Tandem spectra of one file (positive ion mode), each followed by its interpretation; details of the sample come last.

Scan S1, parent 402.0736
pico 85.029 intens. 18 = C4H5O2+ / pico 106.065 intens. 44 = C7H8N+ / pico 107.073 intens. 12 / pico 135.055 intens. 100 = C7H7N2O+ / pico 136.076 intens. 47 = C8H10NO+ / pico 181.007 intens. 16 = C7H5N2O2S+ / pico 204.063 intens. 17 = C9H9F3NO+ / pico 205.071 intens. 11 / pico 220.058 intens. 17 / pico 222.074 intens. 36
Call: Tentatively Cc1c(OCC(F)(F)F)ccnc1CS(=O)(=O)c1nc2ccc(O)cc2[nH]1 (C16H14F3N3O4S, [M+H]+). Confidence 0.69. Collision energy 50.
Candidates for C16H14F3N3O4S [M+H]+, with the chance of each: Cc1c(OCC(F)(F)F)ccnc1CS(=O)(=O)c1nc2ccc(O)cc2[nH]1, p=69%; Cc1c(OCC(F)(F)F)cc[n+]([O-])c1CS(=O)(=O)c1nc2ccccc2[nH]1, p=4%; something else, p=27%

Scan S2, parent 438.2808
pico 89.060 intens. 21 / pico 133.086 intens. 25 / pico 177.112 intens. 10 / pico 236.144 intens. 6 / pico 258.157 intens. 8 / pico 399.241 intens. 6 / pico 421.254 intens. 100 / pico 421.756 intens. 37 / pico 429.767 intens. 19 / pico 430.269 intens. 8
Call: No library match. Formula: undetermined. Precursor loses NH3 to 421.254. Fragments with one fitting formula: 133.086 C6H13O3+, 89.060 C4H9O2+. Often a marker: 133.086 (polyethylene glycol unit), 89.060 (polyethylene glycol unit); isomers are possible. Collision energy 15.

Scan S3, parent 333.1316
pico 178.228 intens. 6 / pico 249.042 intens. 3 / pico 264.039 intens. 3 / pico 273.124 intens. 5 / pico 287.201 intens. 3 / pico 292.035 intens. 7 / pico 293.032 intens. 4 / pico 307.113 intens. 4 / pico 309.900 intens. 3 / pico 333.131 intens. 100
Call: Composition C16H22NaO6+; not identified further. This scan alone may not settle the call. Collision energy 20.

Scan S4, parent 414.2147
pico 114.066 intens. 4 / pico 131.858 intens. 2 / pico 178.227 intens. 4 / pico 289.130 intens. 100 = C14H17N4O3+ / pico 344.976 intens. 4 / pico 355.113 intens. 4 / pico 373.054 intens. 2 / pico 373.124 intens. 2 / pico 376.940 intens. 2 / pico 414.214 intens. 7 = precursor
Call: Ion C21H28N5O4+, likely [M+H]+ of C21H27N5O4; structure open. This scan alone may not settle the call. Confidence 0.79. Collision energy 20.

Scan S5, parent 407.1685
pico 93.993 intens. 2 / pico 199.021 intens. 3 = C6H8NaO6+ / pico 213.089 intens. 4 = C12H14NaO2+ / pico 231.063 intens. 3 = C11H12NaO4+ / pico 231.099 intens. 38 = C12H16NaO3+ / pico 231.136 intens. 38 = C13H20NaO2+ / pico 322.050 intens. 2 / pico 347.776 intens. 2 / pico 389.132 intens. 2 / pico 407.168 intens. 100 = precursor
Call: Ion C19H28NaO8+, likely [M+Na]+ of C19H28O8; structure open. This scan alone may not settle the call. Confidence 0.72. Collision energy 15.

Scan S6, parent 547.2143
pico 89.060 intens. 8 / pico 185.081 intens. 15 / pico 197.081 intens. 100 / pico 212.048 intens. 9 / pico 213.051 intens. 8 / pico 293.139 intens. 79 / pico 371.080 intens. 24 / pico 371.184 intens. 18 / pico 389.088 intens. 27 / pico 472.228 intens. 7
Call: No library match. Formula: undetermined. Fragments with one fitting formula: 89.060 C4H9O2+. Collision energy 25.

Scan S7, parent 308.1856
pico 56.965 intens. 7 / pico 79.054 intens. 12 = C6H7+ / pico 84.960 intens. 12 / pico 85.029 intens. 100 = C4H5O2+ / pico 91.054 intens. 20 = C7H7+ / pico 119.086 intens. 8 = C9H11+ / pico 137.096 intens. 6 = C9H13O+ / pico 147.081 intens. 19 = C10H11O+ / pico 147.091 intens. 6 / pico 178.228 intens. 6
Call: Ion formula probably C17H26NO4+. Confidence 0.89. Collision energy 60.

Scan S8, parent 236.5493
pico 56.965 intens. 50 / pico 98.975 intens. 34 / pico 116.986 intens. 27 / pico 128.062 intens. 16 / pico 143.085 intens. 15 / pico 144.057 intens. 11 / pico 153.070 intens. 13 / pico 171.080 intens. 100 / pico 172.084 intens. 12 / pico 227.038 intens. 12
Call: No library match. Formula: undetermined. Collision energy 50.

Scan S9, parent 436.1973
pico 259.095 intens. 73 = C13H16NaO4+ / pico 260.098 intens. 44 / pico 260.165 intens. 32 = C16H22NO2+ / pico 261.099 intens. 65 / pico 261.113 intens. 40 = C15H17O4+ / pico 261.146 intens. 7 = C14H22NaO3+ / pico 261.169 intens. 100 = C12H22N4NaO+ / pico 339.103 intens. 8 / pico 377.093 intens. 7 / pico 391.098 intens. 9
Call: Ion C21H27N5NaO4+, likely [M+Na]+ of C21H27N5O4; structure open. This ion alone may not settle the call. Confidence 0.71. Collision energy 15.

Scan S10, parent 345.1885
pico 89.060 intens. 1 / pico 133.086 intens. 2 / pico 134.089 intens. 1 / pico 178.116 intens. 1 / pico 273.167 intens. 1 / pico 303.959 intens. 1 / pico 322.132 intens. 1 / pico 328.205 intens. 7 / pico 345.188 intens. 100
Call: Ion formula probably C15H30NaO7+. This scan alone may not settle the call. Collision energy 15.

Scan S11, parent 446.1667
pico 123.101 intens. 2 / pico 160.130 intens. 2 / pico 174.105 intens. 2 / pico 178.228 intens. 6 / pico 235.097 intens. 100 = C13H15O4+ / pico 253.108 intens. 43 = C13H17O5+ / pico 302.950 intens. 2 / pico 312.078 intens. 2 / pico 411.201 intens. 2 / pico 428.134 intens. 3
Call: Ion formula probably C19H28NO11+. Confidence 0.66. Collision energy 10.

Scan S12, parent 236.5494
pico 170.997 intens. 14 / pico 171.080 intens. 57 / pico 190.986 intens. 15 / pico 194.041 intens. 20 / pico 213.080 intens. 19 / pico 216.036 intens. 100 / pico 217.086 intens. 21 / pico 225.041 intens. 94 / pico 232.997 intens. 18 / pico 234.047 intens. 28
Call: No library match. Formula: undetermined. Collision energy 10.

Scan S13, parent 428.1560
pico 135.134 intens. 4 / pico 189.091 intens. 31 = C12H13O2+ / pico 217.086 intens. 21 = C13H13O3+ / pico 235.096 intens. 40 = C13H15O4+ / pico 252.123 intens. 100 = C13H18NO4+ / pico 253.107 intens. 8 = C13H17O5+ / pico 312.040 intens. 6 / pico 400.793 intens. 4 / pico 405.196 intens. 6 / pico 428.155 intens. 81 = precursor
Call: Ion formula probably C19H26NO10+. Confidence 0.54. Collision energy 10.

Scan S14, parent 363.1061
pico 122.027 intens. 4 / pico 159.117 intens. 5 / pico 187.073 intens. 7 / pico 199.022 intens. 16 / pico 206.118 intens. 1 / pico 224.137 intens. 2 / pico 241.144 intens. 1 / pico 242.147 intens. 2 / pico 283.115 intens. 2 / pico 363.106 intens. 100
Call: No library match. Formula: undetermined. Precursor loses C6H8O6 to 187.073. Fragments with one fitting formula: 159.117 C12H15+. Collision energy 10.

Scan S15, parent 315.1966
pico 187.112 intens. 41 = C13H15O+ / pico 233.888 intens. 6 / pico 250.901 intens. 7 / pico 251.126 intens. 6 / pico 251.899 intens. 16 / pico 269.190 intens. 19 = C19H25O+ (CH2O2 lost) / pico 269.910 intens. 7 / pico 287.139 intens. 12 / pico 297.185 intens. 8 = C20H25O2+ (H2O lost) / pico 315.195 intens. 100 = precursor
Call: Tentatively CC(C)c1ccc2c(c1)C(=O)CC1C(C)(C(=O)O)CCCC21C or a related isomer (C20H26O3, [M+H]+). Class: Prenol lipids. Confidence 0.67. Collision energy 20.
Candidates for C20H26O3 [M+H]+, with the chance of each: CC(C)c1ccc2c(c1)C(=O)CC1C(C)(C(=O)O)CCCC21C, p=45%; CC(C)c1ccc2c(c1)C(=O)CC1C(C)(OC=O)CCCC21C, p=5%; 12-Oxograndiflorenic acid, C=C1CC23CCC4C(C)(C(=O)O)CCCC4(C)C2=CC(=O)C1C3, p=3%; CC(C)c1ccc2c(c1)C(=O)CC1(C)C(C(=O)O)CCCC21C, p=3%; C=CCOc1ccc2c(c1)C1(C)CCCC(C)(C(=O)O)C1CC2, p=3%; something else, p=41%

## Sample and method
Study organism: Homo sapiens
Study: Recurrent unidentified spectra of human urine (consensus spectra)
